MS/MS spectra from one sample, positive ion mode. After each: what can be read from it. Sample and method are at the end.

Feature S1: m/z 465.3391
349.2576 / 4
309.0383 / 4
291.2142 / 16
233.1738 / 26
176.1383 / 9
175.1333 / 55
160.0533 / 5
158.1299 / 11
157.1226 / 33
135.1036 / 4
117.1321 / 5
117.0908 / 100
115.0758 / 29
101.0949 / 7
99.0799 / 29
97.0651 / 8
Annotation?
C24H49O8+; most likely C24H48O8 as [M+H]+. No structure assigned. Observed at 449 s.
Ranked candidates: 0.16 PPG (8), CC(O)COC(C)COC(C)COC(C)COC(C)COC(C)COC(C)COC(C)CO as [M+H-H2O]+; 0.04 1,5,9,13,17,21,25,29-octaoxacyclodotriacontane, C1COCCCOCCCOCCCOCCCOCCCOCCCOCCCOC1 as [M+H]+; 0.80 other
Peak formulas, by exact mass: 349.2576: C18H37O6+; 291.2142: C15H31O5+; 233.1738: C12H25O4+; 175.1333: C9H19O3+; 157.1226: C9H17O2+; 117.0908: C6H13O2+; 115.0758: C6H11O2+; 101.0949: C6H13O+; 99.0799: C6H11O+; 97.0651: C6H9O+

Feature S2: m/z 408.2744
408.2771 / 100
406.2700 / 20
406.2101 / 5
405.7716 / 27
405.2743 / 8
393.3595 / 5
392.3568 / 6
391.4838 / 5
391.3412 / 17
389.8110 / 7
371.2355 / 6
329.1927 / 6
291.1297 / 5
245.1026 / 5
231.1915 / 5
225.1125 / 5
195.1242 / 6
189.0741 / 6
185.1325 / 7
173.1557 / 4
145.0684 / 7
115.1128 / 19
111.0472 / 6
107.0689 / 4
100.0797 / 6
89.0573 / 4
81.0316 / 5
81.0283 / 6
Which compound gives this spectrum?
By mass alone: 173.1557 C10H21O2+, 107.0689 C4H11O3+. Observed at 444 s.

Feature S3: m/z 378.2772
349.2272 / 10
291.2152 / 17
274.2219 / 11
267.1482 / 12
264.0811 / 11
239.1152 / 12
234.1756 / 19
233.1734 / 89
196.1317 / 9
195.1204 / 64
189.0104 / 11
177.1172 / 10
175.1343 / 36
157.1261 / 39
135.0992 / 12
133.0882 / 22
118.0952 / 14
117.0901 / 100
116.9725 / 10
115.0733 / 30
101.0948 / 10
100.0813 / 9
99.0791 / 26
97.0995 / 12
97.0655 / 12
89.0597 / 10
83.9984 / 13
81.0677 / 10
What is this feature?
By mass alone: 97.0995 C7H13+, 89.0597 C4H9O2+. Observed at 407 s.

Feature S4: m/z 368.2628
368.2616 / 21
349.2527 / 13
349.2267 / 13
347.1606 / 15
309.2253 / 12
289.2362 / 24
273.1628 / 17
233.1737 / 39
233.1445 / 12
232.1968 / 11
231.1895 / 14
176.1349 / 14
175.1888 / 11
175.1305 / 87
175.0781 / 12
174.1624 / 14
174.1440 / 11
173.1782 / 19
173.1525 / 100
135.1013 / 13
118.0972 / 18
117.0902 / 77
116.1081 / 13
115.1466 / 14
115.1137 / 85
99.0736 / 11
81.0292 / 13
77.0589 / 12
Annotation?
By mass alone: 173.1782 C8H21N4+, 135.1013 C6H15O3+, 118.0972 C4H12N3O+, 115.1466 C8H19+, 77.0589 C3H9O2+. Observed at 425 s.

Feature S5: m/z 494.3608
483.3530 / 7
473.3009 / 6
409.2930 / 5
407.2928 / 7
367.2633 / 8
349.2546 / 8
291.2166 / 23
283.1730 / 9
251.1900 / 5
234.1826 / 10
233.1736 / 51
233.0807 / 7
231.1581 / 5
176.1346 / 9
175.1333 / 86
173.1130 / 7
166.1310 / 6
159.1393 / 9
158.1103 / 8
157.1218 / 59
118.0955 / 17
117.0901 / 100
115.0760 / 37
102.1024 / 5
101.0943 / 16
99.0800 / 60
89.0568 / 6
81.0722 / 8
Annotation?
By mass alone: 102.1024 C4H12N3+. Ranked ion formulas (unconfirmed): C25H53NO6P+ 0.43. Observed at 462 s.

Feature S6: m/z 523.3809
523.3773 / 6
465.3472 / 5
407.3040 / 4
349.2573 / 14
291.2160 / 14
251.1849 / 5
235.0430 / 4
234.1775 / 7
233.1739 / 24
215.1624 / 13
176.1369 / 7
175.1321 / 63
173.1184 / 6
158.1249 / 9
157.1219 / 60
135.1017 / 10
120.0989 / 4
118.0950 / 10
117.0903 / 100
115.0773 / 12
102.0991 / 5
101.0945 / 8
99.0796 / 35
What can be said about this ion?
C27H55O9+; most likely C27H54O9 as [M+H]+. No structure assigned. Class: Organooxygen compounds. Observed at 472 s.
Peak formulas, by exact mass: 465.3472: C24H49O8+ loss of C3H6O; 407.3040: C21H43O7+; 349.2573: C18H37O6+; 291.2160: C15H31O5+; 251.1849: C12H27O5+; 233.1739: C12H25O4+; 215.1624: C12H23O3+; 175.1321: C9H19O3+; 173.1184: C9H17O3+; 157.1219: C9H17O2+; 135.1017: C6H15O3+; 117.0903: C6H13O2+; 115.0773: C6H11O2+; 101.0945: C6H13O+; 99.0796: C6H11O+

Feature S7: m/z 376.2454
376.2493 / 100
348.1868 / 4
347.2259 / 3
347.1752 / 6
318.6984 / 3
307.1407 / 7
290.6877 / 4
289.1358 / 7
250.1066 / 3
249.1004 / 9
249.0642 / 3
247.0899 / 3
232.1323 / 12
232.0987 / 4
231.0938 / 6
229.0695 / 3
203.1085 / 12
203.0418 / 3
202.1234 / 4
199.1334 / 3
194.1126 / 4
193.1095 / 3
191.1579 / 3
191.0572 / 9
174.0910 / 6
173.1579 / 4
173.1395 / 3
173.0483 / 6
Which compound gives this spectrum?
Ranked ion formulas (unconfirmed): C22H34NO4+ 0.15. Observed at 429 s.

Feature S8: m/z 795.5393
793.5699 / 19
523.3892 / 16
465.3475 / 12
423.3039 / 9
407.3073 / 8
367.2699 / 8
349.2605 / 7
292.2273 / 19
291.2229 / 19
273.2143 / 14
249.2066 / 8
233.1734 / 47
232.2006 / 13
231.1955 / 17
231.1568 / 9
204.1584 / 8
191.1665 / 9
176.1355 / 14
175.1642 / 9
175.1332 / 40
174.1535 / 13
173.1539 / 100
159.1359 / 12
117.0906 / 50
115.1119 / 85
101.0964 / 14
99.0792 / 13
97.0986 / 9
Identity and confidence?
[M+Na]+ of C39H80O14; best candidate, uncertain: CC(O)COC(C)COC(C)COC(C)COC(C)COC(C)COC(C)COC(C)COC(C)COC(C)COC(C)COC(C)COC(C)CO. A better scan would help confirm this. Observed at 492 s.
Ranked candidates for C39H80O14 [M+Na]+: 0.55 CC(O)COC(C)COC(C)COC(C)COC(C)COC(C)COC(C)COC(C)COC(C)COC(C)COC(C)COC(C)COC(C)CO; 0.45 other
Peak formulas, by exact mass: 523.3892: C27H55O9+; 465.3475: C24H49O8+; 367.2699: C18H39O7+; 349.2605: C18H37O6+; 249.2066: C13H29O4+; 233.1734: C12H25O4+; 231.1955: C13H27O3+; 231.1568: C12H23O4+; 191.1665: C10H23O3+; 175.1332: C9H19O3+; 173.1539: C10H21O2+; 117.0906: C6H13O2+; 115.1119: C7H15O+; 101.0964: C6H13O+; 99.0792: C6H11O+

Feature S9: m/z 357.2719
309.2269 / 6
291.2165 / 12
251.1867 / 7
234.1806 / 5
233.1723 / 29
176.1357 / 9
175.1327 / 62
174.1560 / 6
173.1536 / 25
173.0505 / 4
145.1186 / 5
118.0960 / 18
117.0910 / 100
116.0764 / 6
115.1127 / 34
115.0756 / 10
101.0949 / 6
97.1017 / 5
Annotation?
Ranked ion formulas (unconfirmed): C19H37N2O4+ 0.08. Observed at 427 s.

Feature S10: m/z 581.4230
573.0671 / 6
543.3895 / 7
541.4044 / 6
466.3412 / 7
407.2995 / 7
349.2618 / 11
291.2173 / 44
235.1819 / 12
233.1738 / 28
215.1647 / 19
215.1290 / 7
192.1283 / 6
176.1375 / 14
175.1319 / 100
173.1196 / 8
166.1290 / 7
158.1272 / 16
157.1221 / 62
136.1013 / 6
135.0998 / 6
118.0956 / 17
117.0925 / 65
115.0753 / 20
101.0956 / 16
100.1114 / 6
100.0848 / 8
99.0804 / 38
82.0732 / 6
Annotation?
C30H61O10+; most likely C30H60O10 as [M+H]+. No structure assigned. Observed at 495 s.
Ranked candidates: 0.08 PPG (10), CC(O)COC(C)COC(C)COC(C)COC(C)COC(C)COC(C)COC(C)COC(C)COC(C)CO as [M+H-H2O]+; 0.03 1,5,9,13,17,21,25,29,33,37-decaoxacyclotetracontane, C1COCCCOCCCOCCCOCCCOCCCOCCCOCCCOCCCOCCCOC1 as [M+H]+; 0.89 other
Peak formulas, by exact mass: 407.2995: C21H43O7+; 349.2618: C18H37O6+; 291.2173: C15H31O5+; 233.1738: C12H25O4+; 215.1647: C12H23O3+; 215.1290: C11H19O4+; 175.1319: C9H19O3+; 157.1221: C9H17O2+; 135.0998: C6H15O3+; 117.0925: C6H13O2+; 115.0753: C6H11O2+; 101.0956: C6H13O+; 99.0804: C6H11O+

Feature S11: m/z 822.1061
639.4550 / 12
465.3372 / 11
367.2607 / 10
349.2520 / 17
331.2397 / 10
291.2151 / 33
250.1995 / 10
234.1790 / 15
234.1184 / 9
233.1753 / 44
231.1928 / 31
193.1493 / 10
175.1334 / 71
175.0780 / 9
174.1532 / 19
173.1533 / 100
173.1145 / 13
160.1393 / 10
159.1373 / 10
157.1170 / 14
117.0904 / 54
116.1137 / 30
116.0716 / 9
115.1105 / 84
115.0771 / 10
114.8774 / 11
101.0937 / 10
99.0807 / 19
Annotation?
By mass alone: 116.0716 C5H10NO2+, 115.0771 C6H11O2+. Observed at 509 s.

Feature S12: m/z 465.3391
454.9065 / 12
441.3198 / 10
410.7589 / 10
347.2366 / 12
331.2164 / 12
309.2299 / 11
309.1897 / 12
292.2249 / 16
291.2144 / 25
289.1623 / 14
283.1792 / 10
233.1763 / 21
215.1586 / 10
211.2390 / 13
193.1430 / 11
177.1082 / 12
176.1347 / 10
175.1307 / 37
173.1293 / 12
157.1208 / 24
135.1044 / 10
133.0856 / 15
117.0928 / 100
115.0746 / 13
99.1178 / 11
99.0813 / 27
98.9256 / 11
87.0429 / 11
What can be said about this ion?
The ion is C24H49O8+. A better scan would help confirm this. Observed at 445 s.
Ranked candidates: 0.13 PPG (8), CC(O)COC(C)COC(C)COC(C)COC(C)COC(C)COC(C)COC(C)CO as [M+H-H2O]+; 0.03 1,5,9,13,17,21,25,29-octaoxacyclodotriacontane, C1COCCCOCCCOCCCOCCCOCCCOCCCOCCCOC1 as [M+H]+; 0.84 other
Peak formulas, by exact mass: 309.2299: C15H33O6+; 309.1897: C14H29O7+; 291.2144: C15H31O5+; 233.1763: C12H25O4+; 193.1430: C9H21O4+; 157.1208: C9H17O2+; 133.0856: C6H13O3+; 117.0928: C6H13O2+; 115.0746: C6H11O2+; 99.1178: C7H15+; 99.0813: C6H11O+; 87.0429: C4H7O2+

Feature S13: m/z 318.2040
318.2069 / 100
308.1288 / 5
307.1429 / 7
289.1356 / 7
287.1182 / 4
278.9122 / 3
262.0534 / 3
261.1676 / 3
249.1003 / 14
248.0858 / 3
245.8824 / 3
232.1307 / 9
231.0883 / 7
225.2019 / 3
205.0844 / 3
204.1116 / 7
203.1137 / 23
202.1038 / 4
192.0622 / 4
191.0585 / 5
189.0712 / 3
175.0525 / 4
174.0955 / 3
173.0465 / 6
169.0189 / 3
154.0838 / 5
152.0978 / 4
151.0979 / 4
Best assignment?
Ion formula probably C19H28NO3+. A better scan would help confirm this. Observed at 396 s.

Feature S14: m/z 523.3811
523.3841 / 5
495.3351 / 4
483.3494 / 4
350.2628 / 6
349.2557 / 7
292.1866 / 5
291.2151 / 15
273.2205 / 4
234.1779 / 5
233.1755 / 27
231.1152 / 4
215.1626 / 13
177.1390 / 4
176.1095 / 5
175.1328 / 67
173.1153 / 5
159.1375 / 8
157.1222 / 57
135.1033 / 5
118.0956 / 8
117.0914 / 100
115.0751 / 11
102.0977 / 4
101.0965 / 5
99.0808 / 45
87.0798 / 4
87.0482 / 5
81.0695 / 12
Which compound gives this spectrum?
C27H55O9+; most likely C27H54O9 as [M+H]+. No structure assigned. Observed at 473 s.
Peak formulas, by exact mass: 523.3841: precursor; 483.3494: C24H51O9+ loss of C3H4; 349.2557: C18H37O6+; 291.2151: C15H31O5+; 273.2205: C19H29O+; 233.1755: C12H25O4+; 215.1626: C12H23O3+; 175.1328: C9H19O3+; 173.1153: C9H17O3+; 159.1375: C9H19O2+; 157.1222: C9H17O2+; 135.1033: C6H15O3+; 117.0914: C6H13O2+; 115.0751: C6H11O2+; 101.0965: C6H13O+; 99.0808: C6H11O+; 87.0798: C5H11O+; 81.0695: C6H9+

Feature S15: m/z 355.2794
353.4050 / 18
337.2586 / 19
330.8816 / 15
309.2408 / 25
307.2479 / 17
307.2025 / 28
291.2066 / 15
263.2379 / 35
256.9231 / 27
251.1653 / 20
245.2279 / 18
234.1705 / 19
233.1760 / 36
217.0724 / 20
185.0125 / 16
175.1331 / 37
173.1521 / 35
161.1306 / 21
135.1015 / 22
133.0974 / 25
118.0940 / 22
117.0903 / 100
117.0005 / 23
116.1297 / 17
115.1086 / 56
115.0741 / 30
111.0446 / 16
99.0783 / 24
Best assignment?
Ion formula probably C21H39O4+. A better scan would help confirm this. Observed at 424 s.

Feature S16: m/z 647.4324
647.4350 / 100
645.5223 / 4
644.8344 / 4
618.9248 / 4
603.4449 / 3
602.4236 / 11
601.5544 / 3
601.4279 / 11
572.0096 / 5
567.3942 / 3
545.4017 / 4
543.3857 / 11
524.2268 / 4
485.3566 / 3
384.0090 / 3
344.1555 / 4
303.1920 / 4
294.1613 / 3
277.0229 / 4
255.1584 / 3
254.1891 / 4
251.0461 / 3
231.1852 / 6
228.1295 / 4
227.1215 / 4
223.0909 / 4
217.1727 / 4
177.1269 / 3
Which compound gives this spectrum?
Losses from the precursor: CO2 to 603.4449, CH2O2 to 601.4279. Observed at 430 s.

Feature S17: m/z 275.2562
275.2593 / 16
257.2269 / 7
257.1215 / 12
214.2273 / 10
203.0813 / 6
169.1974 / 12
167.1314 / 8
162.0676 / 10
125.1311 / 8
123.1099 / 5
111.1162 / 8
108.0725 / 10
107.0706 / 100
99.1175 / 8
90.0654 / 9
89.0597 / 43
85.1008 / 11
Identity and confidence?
[M+H]+ of C16H34O3; probably 2-(2-dodecoxyethoxy)ethanol, CCCCCCCCCCCCOCCOCCO or a near isomer. Observed at 402 s.
Ranked candidates for C16H34O3 [M+H]+: 0.76 2-(2-dodecoxyethoxy)ethanol, CCCCCCCCCCCCOCCOCCO; 0.24 other
Peak formulas, by exact mass: 275.2593: precursor; 125.1311: C9H17+; 111.1162: C8H15+; 107.0706: C4H11O3+; 99.1175: C7H15+; 85.1008: C6H13+

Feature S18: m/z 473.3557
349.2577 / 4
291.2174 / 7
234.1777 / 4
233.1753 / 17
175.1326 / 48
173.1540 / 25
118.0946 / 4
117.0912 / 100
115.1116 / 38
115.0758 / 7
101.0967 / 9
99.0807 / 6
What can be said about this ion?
Ranked ion formulas (unconfirmed): C25H49N2O6+ 0.11. Observed at 474 s.

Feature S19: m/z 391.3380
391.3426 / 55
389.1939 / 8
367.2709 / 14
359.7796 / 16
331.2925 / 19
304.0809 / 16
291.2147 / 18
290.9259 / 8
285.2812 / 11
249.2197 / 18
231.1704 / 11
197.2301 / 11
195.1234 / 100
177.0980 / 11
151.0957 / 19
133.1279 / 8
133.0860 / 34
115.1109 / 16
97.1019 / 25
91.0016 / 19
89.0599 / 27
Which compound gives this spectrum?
C22H47O5+; most likely C22H46O5 as [M+H]+. No structure assigned. A better scan would help confirm this. Observed at 443 s.
Ranked candidates for C22H46O5 [M+H]+: 0.26 2-[2-[2-(2-tetradecoxyethoxy)ethoxy]ethoxy]ethanol, CCCCCCCCCCCCCCOCCOCCOCCOCCO; 0.06 1-[2-[2-[2-(2-hexoxyethoxy)ethoxy]ethoxy]ethoxy]octane, CCCCCCCCOCCOCCOCCOCCOCCCCCC; 0.06 2-[2-[2-(2-tetradecan-6-yloxyethoxy)ethoxy]ethoxy]ethanol, CCCCCCCCC(CCCCC)OCCOCCOCCOCCO; 0.05 1-[2-[2-[2-(2-heptoxyethoxy)ethoxy]ethoxy]ethoxy]heptane, CCCCCCCOCCOCCOCCOCCOCCCCCCC; 0.04 2-[2-[2-(2-tetradecan-7-yloxyethoxy)ethoxy]ethoxy]ethanol, CCCCCCCC(CCCCCC)OCCOCCOCCOCCO; 0.53 other
Peak formulas, by exact mass: 391.3426: precursor; 291.2147: C15H31O5+; 285.2812: C18H37O2+; 195.1234: C8H19O5+; 151.0957: C6H15O4+; 115.1109: C7H15O+; 97.1019: C7H13+; 91.0016: C2H3O4+

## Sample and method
Organism: Homo sapiens
Mass spectrometer: maXis
Study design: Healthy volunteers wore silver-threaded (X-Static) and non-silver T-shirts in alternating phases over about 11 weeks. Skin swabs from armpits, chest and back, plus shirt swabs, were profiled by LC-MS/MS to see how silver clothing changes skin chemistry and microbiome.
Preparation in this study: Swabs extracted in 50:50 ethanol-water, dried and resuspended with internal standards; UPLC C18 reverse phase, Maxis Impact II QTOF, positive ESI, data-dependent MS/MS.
Sample: material: skin swab, armpit; time: Week 4; method: reverse phase C18, positive ESI, Maxis Impact II; clinical group: healthy
Study: Lululemon clothes study
Accession: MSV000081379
